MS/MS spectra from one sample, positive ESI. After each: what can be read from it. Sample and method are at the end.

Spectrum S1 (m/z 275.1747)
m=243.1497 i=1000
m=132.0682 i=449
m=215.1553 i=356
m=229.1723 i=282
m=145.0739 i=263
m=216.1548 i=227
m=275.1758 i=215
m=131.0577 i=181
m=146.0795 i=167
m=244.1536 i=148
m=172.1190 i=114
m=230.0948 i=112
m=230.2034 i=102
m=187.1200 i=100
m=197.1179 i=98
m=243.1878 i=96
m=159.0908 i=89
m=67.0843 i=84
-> Tentative composition C16H23N2O2+. This scan alone may not settle the call. Elutes at 3.9 min.
Fragment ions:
  159.0908: C10H11N2+
  215.1553: C14H19N2+ loss of C2H4O2
  229.1723: C15H21N2+ loss of CH2O2
  243.1497: C15H19N2O+ loss of CH4O
  275.1758: precursor

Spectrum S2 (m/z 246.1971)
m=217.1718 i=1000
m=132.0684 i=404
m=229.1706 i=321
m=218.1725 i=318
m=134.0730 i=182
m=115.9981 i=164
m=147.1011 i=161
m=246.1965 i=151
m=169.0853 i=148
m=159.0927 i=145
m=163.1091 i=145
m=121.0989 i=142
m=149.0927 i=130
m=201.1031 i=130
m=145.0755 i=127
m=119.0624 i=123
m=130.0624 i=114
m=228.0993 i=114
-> Losses from the precursor: NH3 to 229.1706. Formula candidates: C15H24N3+ (47% of fragment height). If right, neutral C15H23N3, [M+H]+. Under C15H24N3+: assigned ions: 229.1706 C15H21N2+, 217.1718 C14H21N2+, 159.0927 C10H11N2+, 145.0755 C9H9N2+, 134.0730 C7H8N3+. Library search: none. Elutes at 3.9 min.

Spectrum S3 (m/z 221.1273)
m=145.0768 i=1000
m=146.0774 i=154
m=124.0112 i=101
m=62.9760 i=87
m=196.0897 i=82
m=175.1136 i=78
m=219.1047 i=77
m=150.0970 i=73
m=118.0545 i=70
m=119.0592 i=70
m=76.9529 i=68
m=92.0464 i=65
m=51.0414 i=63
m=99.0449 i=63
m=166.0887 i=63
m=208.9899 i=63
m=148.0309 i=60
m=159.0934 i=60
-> Formula candidates: C12H17N2O2+ (33% of fragment height). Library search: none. Elutes at 2.4 min.

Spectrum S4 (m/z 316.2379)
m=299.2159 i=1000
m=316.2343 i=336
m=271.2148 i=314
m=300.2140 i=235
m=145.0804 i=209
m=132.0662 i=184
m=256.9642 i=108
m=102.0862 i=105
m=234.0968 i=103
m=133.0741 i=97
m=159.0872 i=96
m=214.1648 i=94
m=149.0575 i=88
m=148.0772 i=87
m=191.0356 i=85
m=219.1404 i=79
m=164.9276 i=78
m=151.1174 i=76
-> The ion is C19H30N3O+. This scan alone may not settle the call. Elutes at 4.2 min.

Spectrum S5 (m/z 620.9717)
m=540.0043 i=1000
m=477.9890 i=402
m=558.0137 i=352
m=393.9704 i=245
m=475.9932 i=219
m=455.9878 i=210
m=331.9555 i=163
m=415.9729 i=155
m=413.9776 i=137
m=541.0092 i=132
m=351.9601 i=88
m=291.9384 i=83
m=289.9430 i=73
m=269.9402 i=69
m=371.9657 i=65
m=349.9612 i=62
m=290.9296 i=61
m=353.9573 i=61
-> Reads as inorganic or metal-containing ion. Elutes at 2.3 min.

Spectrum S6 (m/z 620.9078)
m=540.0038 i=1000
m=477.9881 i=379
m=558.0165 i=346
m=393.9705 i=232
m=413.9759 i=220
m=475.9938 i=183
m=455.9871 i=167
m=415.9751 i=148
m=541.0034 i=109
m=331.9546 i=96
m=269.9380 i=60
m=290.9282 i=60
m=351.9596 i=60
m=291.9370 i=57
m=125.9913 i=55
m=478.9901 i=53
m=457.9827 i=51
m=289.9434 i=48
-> Reads as inorganic or metal-containing ion. Elutes at 1.0 min.

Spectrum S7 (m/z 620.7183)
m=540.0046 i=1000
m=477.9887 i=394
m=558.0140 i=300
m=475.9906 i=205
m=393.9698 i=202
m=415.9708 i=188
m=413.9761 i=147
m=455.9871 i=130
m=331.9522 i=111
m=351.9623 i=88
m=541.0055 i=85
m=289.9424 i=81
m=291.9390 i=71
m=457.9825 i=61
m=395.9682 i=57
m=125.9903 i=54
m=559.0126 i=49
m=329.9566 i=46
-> Reads as inorganic or metal-containing ion. Elutes at 0.8 min.

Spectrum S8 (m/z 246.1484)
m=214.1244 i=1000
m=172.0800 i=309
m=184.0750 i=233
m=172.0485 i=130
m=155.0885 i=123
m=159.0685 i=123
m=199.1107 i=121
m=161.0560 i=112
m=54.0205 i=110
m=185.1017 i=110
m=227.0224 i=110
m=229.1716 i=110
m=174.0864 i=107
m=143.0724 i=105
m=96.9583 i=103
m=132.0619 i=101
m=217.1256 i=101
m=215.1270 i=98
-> Tentative composition C15H20NO2+. Elutes at 3.6 min.
Fragment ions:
  184.0750: C12H10NO+ loss of C3H10O
  199.1107: C14H15O+ loss of CH5NO
  214.1244: C14H16NO+ loss of CH4O

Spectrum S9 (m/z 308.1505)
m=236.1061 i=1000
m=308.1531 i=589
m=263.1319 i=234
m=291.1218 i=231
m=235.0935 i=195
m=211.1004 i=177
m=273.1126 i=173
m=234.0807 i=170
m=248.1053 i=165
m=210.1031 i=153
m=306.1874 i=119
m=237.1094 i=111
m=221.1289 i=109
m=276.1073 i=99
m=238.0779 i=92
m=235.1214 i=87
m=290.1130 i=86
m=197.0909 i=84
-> Losses from the precursor: H2O + NH3 to 273.1126, CH3NO to 263.1319. Formula: undetermined. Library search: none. Elutes at 3.1 min.

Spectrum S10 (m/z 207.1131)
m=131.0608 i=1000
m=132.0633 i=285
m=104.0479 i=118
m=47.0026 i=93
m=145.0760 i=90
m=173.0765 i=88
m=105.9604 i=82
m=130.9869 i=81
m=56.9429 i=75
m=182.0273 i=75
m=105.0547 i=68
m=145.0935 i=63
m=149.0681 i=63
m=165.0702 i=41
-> C11H15N2O2+; most likely C11H14N2O2 as [M+H]+. No structure assigned. This scan alone may not settle the call. Elutes at 1.6 min.
Fragment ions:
  104.0479: C7H6N+
  131.0608: C8H7N2+ loss of C3H8O2
  145.0760: C9H9N2+ loss of C2H6O2

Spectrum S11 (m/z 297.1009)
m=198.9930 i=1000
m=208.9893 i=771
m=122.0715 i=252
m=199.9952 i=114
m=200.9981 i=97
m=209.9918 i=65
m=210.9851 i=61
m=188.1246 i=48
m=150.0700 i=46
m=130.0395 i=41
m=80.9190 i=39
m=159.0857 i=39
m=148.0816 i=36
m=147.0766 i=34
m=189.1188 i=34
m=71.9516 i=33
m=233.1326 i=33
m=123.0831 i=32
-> Formula candidates: C12H17N4O3S+ (71% of fragment height). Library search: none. Elutes at 0.5 min.

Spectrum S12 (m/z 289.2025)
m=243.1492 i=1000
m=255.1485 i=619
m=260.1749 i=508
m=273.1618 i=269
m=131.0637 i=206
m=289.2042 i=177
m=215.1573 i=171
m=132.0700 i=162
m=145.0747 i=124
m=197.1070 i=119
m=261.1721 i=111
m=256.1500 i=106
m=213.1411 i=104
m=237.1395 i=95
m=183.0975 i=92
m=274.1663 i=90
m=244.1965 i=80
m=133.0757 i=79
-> Losses from the precursor: C2H4 to 261.1721. Formula candidates: C16H25N4O+ (52% of fragment height). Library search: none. Elutes at 2.6 min.

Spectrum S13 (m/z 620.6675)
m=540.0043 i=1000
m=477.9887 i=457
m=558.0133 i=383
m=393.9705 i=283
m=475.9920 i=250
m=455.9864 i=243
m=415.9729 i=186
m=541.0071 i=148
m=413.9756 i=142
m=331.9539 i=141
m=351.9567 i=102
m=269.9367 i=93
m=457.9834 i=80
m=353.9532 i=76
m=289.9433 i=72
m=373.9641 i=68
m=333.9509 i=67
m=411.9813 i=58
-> Reads as inorganic or metal-containing ion. Elutes at 0.8 min.

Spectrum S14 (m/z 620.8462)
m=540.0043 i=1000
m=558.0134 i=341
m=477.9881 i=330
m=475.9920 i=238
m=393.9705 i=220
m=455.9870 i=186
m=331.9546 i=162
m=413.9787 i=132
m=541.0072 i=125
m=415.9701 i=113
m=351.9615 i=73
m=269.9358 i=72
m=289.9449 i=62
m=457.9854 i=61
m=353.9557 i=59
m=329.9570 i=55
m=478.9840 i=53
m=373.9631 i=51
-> Reads as inorganic or metal-containing ion. Elutes at 1.0 min.

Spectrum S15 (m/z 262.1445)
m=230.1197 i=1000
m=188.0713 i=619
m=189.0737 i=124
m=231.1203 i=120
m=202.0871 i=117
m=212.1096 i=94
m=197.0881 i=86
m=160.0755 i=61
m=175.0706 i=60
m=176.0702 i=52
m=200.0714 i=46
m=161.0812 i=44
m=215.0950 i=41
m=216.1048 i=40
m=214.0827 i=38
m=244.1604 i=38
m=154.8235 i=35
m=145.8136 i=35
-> Tentative composition C15H20NO3+. Elutes at 4.4 min.
Fragment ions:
  160.0755: C10H10NO+
  176.0702: C10H10NO2+ loss of C5H10O
  188.0713: C11H10NO2+ loss of C4H10O
  200.0714: C12H10NO2+ loss of C3H10O
  202.0871: C12H12NO2+ loss of C3H8O
  230.1197: C14H16NO2+ loss of CH4O

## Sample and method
Mass spectrometer: impact
Study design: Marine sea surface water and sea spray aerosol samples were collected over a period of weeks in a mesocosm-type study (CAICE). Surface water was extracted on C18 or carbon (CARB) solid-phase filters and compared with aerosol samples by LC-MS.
Method: injection 20 uL
Material: sea surface water
Extract: carbon solid-phase filter
Title: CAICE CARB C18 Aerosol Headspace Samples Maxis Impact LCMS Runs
Keywords: CAICE
